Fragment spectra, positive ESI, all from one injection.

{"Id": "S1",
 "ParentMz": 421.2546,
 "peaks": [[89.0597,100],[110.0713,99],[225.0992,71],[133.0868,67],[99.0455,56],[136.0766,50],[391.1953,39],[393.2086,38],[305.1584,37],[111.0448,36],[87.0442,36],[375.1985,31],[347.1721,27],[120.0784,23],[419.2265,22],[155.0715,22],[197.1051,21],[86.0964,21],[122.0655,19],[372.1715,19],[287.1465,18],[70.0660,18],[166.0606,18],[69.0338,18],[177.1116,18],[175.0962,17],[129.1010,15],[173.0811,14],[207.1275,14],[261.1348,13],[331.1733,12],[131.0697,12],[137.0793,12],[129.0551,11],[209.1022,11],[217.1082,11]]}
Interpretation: By mass alone: 155.0715 C8H11O3+, 136.0766 C8H10NO+, 133.0868 C6H13O3+, 111.0448 C6H7O2+, 110.0713 C5H8N3+, 89.0597 C4H9O2+, 87.0442 C4H7O2+, 86.0964 C5H12N+, 70.0660 C4H8N+. Possible markers: 136.0766 (tyrosine immonium), 133.0868 (polyethylene glycol unit), 110.0713 (histidine immonium). No confident formula. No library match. Observed at 3.8 min.

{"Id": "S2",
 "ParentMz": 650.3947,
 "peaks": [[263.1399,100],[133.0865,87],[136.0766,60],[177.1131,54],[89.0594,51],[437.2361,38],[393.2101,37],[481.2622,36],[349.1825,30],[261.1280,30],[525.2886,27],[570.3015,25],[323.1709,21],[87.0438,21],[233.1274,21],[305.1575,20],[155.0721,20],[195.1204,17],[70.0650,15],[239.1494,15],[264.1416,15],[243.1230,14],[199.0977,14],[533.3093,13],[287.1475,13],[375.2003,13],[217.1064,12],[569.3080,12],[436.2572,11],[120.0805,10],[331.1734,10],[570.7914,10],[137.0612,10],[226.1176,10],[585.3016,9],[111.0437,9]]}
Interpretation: Tentative composition C28H60NO15+. This spectrum alone may not be enough to confirm it. Observed at 4.1 min.
Assigned peaks: m/z 87.0438 C4H7O2+ | m/z 89.0594 C4H9O2+ | m/z 111.0437 C6H7O2+ | m/z 133.0865 C6H13O3+ | m/z 177.1131 C8H17O4+ | m/z 199.0977 C10H15O4+ | m/z 217.1064 C10H17O5+ | m/z 239.1494 C10H23O6+ | m/z 243.1230 C12H19O5+ | m/z 261.1280 C19H17O+ | m/z 323.1709 C14H27O8+ | m/z 349.1825 C23H25O3+

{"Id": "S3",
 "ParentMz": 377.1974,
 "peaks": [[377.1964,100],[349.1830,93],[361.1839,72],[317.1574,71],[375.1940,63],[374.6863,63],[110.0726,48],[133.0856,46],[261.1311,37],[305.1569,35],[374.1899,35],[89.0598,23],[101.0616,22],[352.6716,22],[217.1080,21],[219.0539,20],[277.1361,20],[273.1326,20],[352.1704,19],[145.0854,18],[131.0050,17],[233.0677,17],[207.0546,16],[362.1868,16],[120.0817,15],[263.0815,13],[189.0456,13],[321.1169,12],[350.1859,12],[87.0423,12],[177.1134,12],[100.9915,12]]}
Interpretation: By mass alone: 120.0817 C8H10N+, 89.0598 C4H9O2+. Possible markers: 120.0817 (phenylalanine immonium), 89.0598 (polyethylene glycol unit). No confident formula. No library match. Observed at 3.6 min.

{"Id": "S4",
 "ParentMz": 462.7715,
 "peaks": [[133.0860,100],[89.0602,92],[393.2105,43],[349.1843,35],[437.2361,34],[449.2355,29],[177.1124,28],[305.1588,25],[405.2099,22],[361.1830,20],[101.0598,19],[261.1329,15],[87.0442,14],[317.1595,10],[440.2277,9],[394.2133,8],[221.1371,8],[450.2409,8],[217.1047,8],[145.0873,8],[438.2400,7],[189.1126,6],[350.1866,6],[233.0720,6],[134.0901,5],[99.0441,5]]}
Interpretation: By mass alone: 145.0873 C7H13O3+, 89.0602 C4H9O2+, 87.0442 C4H7O2+. Possible markers: 89.0602 (polyethylene glycol unit). No confident formula. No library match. Observed at 3.8 min.

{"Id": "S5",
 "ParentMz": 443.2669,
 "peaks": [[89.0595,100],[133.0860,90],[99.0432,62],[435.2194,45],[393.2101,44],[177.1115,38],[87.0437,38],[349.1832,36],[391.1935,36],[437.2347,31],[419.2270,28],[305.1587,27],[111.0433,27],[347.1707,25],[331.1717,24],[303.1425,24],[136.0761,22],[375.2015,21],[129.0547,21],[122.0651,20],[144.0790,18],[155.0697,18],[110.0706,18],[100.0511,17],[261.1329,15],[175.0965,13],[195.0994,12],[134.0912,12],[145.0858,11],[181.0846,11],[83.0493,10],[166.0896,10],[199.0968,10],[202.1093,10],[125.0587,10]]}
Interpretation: By mass alone: 89.0595 C4H9O2+, 87.0437 C4H7O2+. Possible markers: 89.0595 (polyethylene glycol unit). No confident formula. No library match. Observed at 3.8 min.

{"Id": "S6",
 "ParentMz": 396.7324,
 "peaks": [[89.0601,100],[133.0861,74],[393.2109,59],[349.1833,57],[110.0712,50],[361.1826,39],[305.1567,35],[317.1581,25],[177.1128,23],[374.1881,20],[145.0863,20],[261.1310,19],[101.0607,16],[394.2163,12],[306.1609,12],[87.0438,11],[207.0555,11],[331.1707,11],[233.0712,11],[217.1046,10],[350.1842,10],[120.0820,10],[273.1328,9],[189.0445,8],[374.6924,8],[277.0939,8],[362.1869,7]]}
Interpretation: By mass alone: 120.0820 C8H10N+, 110.0712 C5H8N3+, 101.0607 C5H9O2+, 89.0601 C4H9O2+, 87.0438 C4H7O2+. Possible markers: 110.0712 (histidine immonium), 89.0601 (polyethylene glycol unit). No confident formula. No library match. Observed at 3.6 min.

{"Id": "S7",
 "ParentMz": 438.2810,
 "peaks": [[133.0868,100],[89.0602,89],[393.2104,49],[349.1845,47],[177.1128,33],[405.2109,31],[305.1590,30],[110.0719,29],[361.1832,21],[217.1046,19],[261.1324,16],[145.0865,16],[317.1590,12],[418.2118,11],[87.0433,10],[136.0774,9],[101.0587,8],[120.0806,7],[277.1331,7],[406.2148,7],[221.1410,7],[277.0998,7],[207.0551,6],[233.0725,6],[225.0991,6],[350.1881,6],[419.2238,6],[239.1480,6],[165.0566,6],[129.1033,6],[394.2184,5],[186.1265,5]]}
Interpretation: By mass alone: 133.0868 C6H13O3+, 129.1033 C6H13N2O+, 120.0806 C8H10N+, 89.0602 C4H9O2+, 87.0433 C4H7O2+. Possible markers: 133.0868 (polyethylene glycol unit), 89.0602 (polyethylene glycol unit). No confident formula. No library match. Observed at 3.8 min.

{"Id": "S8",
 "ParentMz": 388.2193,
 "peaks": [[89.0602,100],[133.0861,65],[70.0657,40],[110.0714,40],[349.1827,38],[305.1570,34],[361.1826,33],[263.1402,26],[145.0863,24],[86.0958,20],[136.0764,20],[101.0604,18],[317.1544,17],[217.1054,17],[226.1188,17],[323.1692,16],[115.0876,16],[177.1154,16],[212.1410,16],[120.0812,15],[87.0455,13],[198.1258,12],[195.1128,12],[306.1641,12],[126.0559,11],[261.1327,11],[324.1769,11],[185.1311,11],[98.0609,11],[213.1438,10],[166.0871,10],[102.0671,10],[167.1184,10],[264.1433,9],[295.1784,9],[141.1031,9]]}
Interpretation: By mass alone: 141.1031 C7H13N2O+, 136.0764 C8H10NO+, 126.0559 C6H8NO2+, 120.0812 C8H10N+, 115.0876 C5H11N2O+, 101.0604 C5H9O2+, 98.0609 C5H8NO+, 89.0602 C4H9O2+, 86.0958 C5H12N+, 70.0657 C4H8N+. Possible markers: 136.0764 (tyrosine immonium), 89.0602 (polyethylene glycol unit), 86.0958 (leucine or isoleucine immonium). No confident formula. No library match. Observed at 3.6 min.

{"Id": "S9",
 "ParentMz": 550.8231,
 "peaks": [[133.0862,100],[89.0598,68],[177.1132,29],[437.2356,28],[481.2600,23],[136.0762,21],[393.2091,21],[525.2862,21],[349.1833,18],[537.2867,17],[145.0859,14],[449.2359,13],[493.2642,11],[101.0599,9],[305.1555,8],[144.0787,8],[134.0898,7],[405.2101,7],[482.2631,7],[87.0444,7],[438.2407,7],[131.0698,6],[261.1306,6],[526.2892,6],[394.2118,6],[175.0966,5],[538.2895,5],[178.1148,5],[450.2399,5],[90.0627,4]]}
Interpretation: By mass alone: 89.0598 C4H9O2+, 87.0444 C4H7O2+. Possible markers: 89.0598 (polyethylene glycol unit). No confident formula. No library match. Observed at 4.0 min.

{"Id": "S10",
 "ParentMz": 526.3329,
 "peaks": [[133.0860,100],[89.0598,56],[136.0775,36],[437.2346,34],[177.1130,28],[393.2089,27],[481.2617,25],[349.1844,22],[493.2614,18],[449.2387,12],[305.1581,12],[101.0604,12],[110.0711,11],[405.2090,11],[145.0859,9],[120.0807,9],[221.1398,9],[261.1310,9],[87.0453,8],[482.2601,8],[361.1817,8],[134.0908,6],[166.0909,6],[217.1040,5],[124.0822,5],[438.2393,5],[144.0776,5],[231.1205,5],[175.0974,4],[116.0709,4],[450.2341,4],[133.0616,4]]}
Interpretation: By mass alone: 120.0807 C8H10N+, 110.0711 C5H8N3+, 101.0604 C5H9O2+, 89.0598 C4H9O2+, 87.0453 C4H7O2+. Possible markers: 89.0598 (polyethylene glycol unit). No confident formula. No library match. Observed at 4.0 min.

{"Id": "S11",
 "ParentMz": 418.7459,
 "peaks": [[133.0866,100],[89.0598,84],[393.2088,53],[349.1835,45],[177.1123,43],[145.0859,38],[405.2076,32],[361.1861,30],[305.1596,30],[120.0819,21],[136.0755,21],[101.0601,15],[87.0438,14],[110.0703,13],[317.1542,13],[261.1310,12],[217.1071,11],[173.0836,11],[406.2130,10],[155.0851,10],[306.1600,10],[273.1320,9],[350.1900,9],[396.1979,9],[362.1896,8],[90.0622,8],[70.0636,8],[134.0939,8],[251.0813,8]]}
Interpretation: By mass alone: 120.0819 C8H10N+, 89.0598 C4H9O2+, 87.0438 C4H7O2+. Possible markers: 120.0819 (phenylalanine immonium), 89.0598 (polyethylene glycol unit). No confident formula. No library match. Observed at 3.7 min.

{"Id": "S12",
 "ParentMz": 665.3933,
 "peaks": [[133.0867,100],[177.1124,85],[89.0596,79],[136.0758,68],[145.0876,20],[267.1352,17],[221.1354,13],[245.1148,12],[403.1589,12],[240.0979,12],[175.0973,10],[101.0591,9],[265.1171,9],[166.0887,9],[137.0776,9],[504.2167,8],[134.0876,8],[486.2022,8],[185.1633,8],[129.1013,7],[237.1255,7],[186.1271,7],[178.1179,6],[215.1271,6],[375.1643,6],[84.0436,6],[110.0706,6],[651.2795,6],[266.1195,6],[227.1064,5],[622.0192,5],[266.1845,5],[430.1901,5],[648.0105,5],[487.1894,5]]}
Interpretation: Tentative composition C29H61O16+. Another ion of the same compound would help confirm this. Observed at 3.5 min.
Assigned peaks: m/z 89.0596 C4H9O2+ | m/z 101.0591 C5H9O2+ | m/z 133.0867 C6H13O3+ | m/z 175.0973 C8H15O4+ | m/z 177.1124 C8H17O4+ | m/z 215.1271 C11H19O4+ | m/z 227.1064 C15H15O2+

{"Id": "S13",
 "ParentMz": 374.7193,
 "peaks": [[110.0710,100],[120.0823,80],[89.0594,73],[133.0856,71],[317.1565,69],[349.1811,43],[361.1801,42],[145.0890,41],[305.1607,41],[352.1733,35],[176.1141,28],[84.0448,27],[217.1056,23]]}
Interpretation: By mass alone: 110.0710 C5H8N3+, 89.0594 C4H9O2+, 84.0448 C4H6NO+. Possible markers: 110.0710 (histidine immonium), 89.0594 (polyethylene glycol unit), 84.0448 (glutamate or glutamine fragment). No confident formula. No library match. Observed at 3.6 min.

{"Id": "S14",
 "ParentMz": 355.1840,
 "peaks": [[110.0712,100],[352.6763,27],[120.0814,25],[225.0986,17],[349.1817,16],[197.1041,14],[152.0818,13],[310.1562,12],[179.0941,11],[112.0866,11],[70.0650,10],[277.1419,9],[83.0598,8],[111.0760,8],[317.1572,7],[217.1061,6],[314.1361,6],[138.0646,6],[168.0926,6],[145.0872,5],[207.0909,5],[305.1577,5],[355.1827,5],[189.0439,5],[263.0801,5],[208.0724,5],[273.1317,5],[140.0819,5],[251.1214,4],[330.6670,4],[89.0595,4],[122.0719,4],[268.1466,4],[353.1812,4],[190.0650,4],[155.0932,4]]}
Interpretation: By mass alone: 152.0818 C7H10N3O+, 145.0872 C7H13O3+, 120.0814 C8H10N+, 112.0866 C5H10N3+, 110.0712 C5H8N3+, 70.0650 C4H8N+. Possible markers: 120.0814 (phenylalanine immonium), 110.0712 (histidine immonium). No confident formula. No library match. Observed at 3.5 min.

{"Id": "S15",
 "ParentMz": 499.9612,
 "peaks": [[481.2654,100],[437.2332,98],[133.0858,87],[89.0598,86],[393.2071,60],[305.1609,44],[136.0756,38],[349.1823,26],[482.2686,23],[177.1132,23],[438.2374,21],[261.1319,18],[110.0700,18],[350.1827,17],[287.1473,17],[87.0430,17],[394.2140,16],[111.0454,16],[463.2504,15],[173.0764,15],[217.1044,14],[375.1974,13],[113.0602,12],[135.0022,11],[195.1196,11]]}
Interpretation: By mass alone: 111.0454 C6H7O2+, 89.0598 C4H9O2+. Possible markers: 89.0598 (polyethylene glycol unit). No confident formula. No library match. Observed at 4.2 min.

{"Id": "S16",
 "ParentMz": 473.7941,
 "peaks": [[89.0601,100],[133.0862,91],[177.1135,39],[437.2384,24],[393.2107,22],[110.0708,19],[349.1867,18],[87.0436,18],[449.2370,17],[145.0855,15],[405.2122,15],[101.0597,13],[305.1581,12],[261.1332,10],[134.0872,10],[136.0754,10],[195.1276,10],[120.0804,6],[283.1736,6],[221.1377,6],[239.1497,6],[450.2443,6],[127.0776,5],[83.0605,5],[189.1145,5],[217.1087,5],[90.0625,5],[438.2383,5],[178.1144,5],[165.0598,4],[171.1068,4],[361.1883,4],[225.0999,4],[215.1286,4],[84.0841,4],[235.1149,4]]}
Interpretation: By mass alone: 120.0804 C8H10N+, 89.0601 C4H9O2+, 87.0436 C4H7O2+, 83.0605 C4H7N2+. Possible markers: 89.0601 (polyethylene glycol unit). No confident formula. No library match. Observed at 3.9 min.

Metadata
Sample origin: Homo sapiens
Mass spectrometer: maXis
Extract: methanol
Method: Vials
Time: time point 2
Material: saliva
Study: SEED - Saliva Metabolomics
